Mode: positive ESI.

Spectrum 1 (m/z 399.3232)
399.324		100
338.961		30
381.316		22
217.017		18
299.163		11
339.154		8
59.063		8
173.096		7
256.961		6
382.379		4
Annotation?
Ion formula probably C27H43O2+. This spectrum alone may not be enough to confirm it. RT = 15.3 min

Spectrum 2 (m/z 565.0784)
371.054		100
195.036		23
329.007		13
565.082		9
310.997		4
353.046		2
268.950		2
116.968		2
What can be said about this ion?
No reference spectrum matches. Tentative formulas, best first: C27H22N2O8PS+ 0.09. RT = 17.7 min

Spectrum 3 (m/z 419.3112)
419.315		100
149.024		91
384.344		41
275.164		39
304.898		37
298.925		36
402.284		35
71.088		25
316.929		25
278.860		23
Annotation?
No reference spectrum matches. Formula: undetermined. RT = 18.0 min

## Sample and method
Species: Homo sapiens
Method: positive mode
Time: 3 months
Clinical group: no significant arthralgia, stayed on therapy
Treatment: aromatase inhibitor therapy
Material: serum
Project: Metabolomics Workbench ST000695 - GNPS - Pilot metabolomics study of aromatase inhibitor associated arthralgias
